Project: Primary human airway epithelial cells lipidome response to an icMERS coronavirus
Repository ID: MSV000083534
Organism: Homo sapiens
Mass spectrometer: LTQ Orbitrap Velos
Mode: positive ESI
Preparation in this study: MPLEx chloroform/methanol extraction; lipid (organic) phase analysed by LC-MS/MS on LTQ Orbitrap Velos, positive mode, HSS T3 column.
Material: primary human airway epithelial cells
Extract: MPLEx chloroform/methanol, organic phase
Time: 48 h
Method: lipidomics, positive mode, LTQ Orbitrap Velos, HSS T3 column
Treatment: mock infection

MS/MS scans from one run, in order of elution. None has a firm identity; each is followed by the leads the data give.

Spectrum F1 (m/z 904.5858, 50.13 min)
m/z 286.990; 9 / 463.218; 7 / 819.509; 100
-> Tentative composition C47H87NO13P+. Another ion of the same compound would help confirm this.

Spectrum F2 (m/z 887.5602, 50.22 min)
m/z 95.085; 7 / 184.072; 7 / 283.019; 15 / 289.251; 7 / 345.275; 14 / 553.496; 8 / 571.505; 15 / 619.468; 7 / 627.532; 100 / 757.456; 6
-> Likely the lipid PI 38:4 (C47H83O13P, [M+H]+).
Peak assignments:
  627.532 C41H71O4+
  619.468 C34H68O7P+
  571.505 C38H67O3+
  553.496 C38H65O2+
  289.251 C20H33O+
  95.085 C7H11+

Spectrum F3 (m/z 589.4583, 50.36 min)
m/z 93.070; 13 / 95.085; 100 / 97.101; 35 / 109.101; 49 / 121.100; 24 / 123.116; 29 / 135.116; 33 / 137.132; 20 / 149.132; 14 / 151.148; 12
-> Candidate ion formulas, none certain: C40H61O3+ (84% of fragment height). Under C40H61O3+: assigned ions: 151.148 C11H19+, 149.132 C11H17+, 137.132 C10H17+, 135.116 C10H15+, 123.116 C9H15+, 121.100 C9H13+, 109.101 C8H13+, 97.101 C7H13+, 95.085 C7H11+, 93.070 C7H9+. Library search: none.

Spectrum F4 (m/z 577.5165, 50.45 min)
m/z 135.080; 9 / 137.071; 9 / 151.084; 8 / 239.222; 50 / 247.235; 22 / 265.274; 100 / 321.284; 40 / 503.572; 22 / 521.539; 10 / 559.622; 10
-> Composition C37H69O4+; not identified further. A better scan would help confirm this.

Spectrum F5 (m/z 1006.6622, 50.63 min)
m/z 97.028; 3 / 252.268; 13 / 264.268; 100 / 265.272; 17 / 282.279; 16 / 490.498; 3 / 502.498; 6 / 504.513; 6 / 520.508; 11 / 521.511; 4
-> Tentatively iGb3Cer d18:1/16:0, CCCCCCCCCCCCCC=CC(O)C(COC1OC(CO)C(OC2OC(CO)C(O)C(OC3OC(CO)C(O)C(O)C3O)C2O)C(O)C1O)NC(=O)CCCCCCCCCCCCCCC or a related isomer (C52H97NO18, [M+H-H2O]+). Class: Sphingolipids.
Peak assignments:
  504.513 C34H66NO+
  502.498 C34H64NO+
  282.279 C18H36NO+
  264.268 C18H34N+
  252.268 C17H34N+
Structure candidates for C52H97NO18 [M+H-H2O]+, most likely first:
  CCCCCCCCCCCCCC=CC(O)C(COC1OC(CO)C(OC2OC(CO)C(OC3OC(CO)C(O)C(O)C3O)C(O)C2O)C(O)C1O)NC(=O)CCCCCCCCCCCCCCC (24%)
  iGb3Cer d18:1/16:0, CCCCCCCCCCCCCC=CC(O)C(COC1OC(CO)C(OC2OC(CO)C(O)C(OC3OC(CO)C(O)C(O)C3O)C2O)C(O)C1O)NC(=O)CCCCCCCCCCCCCCC (6%)
  CCCCCCCCCCCCCC=CC(O)C(COC1OC(COC2OC(COC3OC(CO)C(O)C(O)C3O)C(O)C(O)C2O)C(O)C(O)C1O)NC(=O)CCCCCCCCCCCCCCC (4%)
  not listed (66%)

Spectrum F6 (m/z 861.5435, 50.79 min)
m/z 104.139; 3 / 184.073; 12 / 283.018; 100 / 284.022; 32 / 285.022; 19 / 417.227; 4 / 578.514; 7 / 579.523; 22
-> Tentative composition C43H83NaO13P+. Class: Glycerophospholipids.
Peak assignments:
  417.227 C24H33O6+
  283.018 C6H13NaO9P+
  184.073 C9H12O4+•

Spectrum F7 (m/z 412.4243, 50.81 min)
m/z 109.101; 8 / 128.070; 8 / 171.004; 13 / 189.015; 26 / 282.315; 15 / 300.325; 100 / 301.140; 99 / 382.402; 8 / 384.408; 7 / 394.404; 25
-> Low-mass fragments fit 109.101 C8H13+. No formula scored well. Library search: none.

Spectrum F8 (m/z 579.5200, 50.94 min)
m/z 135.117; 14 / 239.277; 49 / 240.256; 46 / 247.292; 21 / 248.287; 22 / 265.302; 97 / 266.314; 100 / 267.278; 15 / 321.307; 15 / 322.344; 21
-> Low-mass fragments fit 135.117 C10H15+. No formula scored well. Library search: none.

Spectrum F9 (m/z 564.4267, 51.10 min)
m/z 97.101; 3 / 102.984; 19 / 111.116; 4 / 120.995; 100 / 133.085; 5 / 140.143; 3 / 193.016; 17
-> Ion C30H62NO6S+, likely [M+NH4]+ of C30H58O6S; structure open.
Peak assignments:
  193.016 C6H9O5S+
  120.995 C3H5O3S+
  102.984 C3H3O2S+
Structure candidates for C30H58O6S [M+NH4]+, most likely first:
  Propanoic acid, 3,3'-sulfonylbis-, didodecyl ester, CCCCCCCCCCCCOC(=O)CCS(=O)(=O)CCC(=O)OCCCCCCCCCCCC (46%)
  not listed (54%)

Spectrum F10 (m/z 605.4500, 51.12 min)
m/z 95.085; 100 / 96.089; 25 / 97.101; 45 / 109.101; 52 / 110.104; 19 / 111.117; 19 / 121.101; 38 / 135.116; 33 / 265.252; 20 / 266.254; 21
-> Tentative composition C32H65N2O6S+. Another ion of the same compound would help confirm this.
Peak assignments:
  265.252 C18H33O+
  135.116 C10H15+
  121.101 C9H13+
  111.117 C8H15+
  109.101 C8H13+
  97.101 C7H13+
  95.085 C7H11+

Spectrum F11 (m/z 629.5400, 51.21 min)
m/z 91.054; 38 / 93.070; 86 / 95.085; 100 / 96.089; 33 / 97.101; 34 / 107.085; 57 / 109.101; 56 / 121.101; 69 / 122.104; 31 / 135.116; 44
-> Low-mass fragments fit 135.116 C10H15+, 121.101 C9H13+, 109.101 C8H13+, 107.085 C8H11+, 97.101 C7H13+, 95.085 C7H11+, 93.070 C7H9+, 91.054 C7H7+. Often a marker: 91.054 (benzyl or tropylium); isomers are possible. No formula scored well. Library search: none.

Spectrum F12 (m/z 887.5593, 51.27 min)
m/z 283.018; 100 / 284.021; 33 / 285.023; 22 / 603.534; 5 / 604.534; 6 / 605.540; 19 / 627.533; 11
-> Ion C45H85NaO13P+, likely [M+Na]+ of C45H85O13P; structure open. Class: Glycerophospholipids. A better scan would help confirm this.
Peak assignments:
  603.534 C39H71O4+
  283.018 C6H13NaO9P+

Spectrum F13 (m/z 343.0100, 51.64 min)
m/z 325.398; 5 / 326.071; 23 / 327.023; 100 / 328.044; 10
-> Reads as inorganic or metal-containing ion. A better scan would help confirm this.

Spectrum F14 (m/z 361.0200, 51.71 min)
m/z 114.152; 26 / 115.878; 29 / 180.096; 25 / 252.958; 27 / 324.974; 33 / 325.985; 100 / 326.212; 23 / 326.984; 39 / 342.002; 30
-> Reads as inorganic or metal-containing ion.

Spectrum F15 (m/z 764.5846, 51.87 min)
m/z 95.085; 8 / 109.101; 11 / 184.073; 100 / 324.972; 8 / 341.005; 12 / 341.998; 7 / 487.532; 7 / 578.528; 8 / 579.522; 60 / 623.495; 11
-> Low-mass fragments fit 109.101 C8H13+, 95.085 C7H11+. No formula scored well. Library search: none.

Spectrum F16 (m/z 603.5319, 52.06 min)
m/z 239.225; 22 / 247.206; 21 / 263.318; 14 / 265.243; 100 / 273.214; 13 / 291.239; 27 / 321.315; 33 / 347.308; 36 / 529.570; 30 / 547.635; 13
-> Tentative composition C39H71O4+.

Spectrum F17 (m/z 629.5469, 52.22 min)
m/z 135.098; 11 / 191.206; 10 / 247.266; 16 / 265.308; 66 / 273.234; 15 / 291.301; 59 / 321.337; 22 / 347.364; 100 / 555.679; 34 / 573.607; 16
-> Composition C41H73O4+; not identified further. A better scan would help confirm this.

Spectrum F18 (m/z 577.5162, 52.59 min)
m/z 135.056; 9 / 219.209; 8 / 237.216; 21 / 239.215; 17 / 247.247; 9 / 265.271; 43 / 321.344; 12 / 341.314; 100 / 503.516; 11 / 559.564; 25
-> Tentative composition C37H69O4+. Some main peaks are unassigned, so the spectrum may be mixed.

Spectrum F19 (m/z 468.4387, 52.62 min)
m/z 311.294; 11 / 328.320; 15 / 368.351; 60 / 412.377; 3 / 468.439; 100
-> Likely CCCCCCCCCCCCCCCCCC(=O)OCCN1C(C)(C)CC(O)CC1(C)C or a close isomer (C29H57NO3, [M+H]+). Class: Fatty Acyls.
Peak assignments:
  468.439 C29H58NO3+ precursor
  412.377 C25H50NO3+ loss of C4H8
  368.351 C23H46NO2+ loss of C6H12O
  328.320 C20H42NO2+ loss of C9H16O
  311.294 C20H39O2+ loss of C9H19NO
Structure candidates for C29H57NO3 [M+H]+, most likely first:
  CCCCCCCCCCCCCCCCCC(=O)OCCN1C(C)(C)CC(O)CC1(C)C (74%)
  not listed (26%)

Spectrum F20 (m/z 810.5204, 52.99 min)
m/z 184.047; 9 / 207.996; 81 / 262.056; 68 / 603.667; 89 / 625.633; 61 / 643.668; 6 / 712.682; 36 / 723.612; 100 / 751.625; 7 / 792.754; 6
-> Tentative composition C42H78NNaO10P+. Some main peaks are unassigned, so the spectrum may be mixed.

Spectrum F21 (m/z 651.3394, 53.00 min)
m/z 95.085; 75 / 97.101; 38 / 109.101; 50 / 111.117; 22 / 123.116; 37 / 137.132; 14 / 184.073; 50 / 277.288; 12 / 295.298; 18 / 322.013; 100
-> Low-mass fragments fit 137.132 C10H17+, 123.116 C9H15+, 111.117 C8H15+, 109.101 C8H13+, 97.101 C7H13+, 95.085 C7H11+. No formula scored well. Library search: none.

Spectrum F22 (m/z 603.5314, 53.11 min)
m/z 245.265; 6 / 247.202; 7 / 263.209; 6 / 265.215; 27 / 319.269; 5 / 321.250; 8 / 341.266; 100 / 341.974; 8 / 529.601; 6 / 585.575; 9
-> Tentative composition C39H71O4+.

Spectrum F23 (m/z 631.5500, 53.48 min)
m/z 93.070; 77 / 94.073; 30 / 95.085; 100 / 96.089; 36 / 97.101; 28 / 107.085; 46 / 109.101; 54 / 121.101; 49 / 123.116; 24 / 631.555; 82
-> Low-mass fragments fit 123.116 C9H15+, 121.101 C9H13+, 109.101 C8H13+, 107.085 C8H11+, 97.101 C7H13+, 95.085 C7H11+, 93.070 C7H9+. No formula scored well. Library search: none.

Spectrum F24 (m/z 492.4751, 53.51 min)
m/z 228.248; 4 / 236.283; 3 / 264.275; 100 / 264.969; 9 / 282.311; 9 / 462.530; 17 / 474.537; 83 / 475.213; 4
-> Composition C32H62NO2+; not identified further. A better scan would help confirm this. Some main peaks are unassigned, so the spectrum may be mixed.

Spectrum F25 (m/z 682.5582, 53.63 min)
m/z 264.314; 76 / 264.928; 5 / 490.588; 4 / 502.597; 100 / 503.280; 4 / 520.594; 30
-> Composition C40H76NO7+; not identified further. A better scan would help confirm this. Some main peaks are unassigned, so the spectrum may be mixed.

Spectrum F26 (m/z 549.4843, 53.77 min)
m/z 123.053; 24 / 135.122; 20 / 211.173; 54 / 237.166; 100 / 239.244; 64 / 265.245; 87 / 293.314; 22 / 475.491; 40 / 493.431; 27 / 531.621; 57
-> Composition C35H65O4+; not identified further. A better scan would help confirm this.

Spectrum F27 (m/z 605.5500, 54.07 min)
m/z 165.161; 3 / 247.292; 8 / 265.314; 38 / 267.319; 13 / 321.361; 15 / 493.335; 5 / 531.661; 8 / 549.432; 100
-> Composition C39H73O4+; not identified further. A better scan would help confirm this. Some main peaks are unassigned, so the spectrum may be mixed.

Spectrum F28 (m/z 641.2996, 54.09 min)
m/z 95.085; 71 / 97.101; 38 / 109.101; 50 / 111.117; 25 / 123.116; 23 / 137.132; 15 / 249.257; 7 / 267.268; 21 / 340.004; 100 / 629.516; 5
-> Low-mass fragments fit 137.132 C10H17+, 123.116 C9H15+, 111.117 C8H15+, 109.101 C8H13+, 97.101 C7H13+, 95.085 C7H11+. No formula scored well. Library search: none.

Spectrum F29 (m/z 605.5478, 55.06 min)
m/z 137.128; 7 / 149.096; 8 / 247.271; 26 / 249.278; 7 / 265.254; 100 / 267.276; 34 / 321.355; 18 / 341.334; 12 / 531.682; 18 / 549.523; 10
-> Composition C39H73O4+; not identified further. A better scan would help confirm this.

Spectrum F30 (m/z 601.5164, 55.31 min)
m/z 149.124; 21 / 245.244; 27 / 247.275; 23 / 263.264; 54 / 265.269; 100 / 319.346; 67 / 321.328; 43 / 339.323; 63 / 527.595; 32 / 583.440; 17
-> Composition C39H69O4+; not identified further. A better scan would help confirm this. Some main peaks are unassigned, so the spectrum may be mixed.
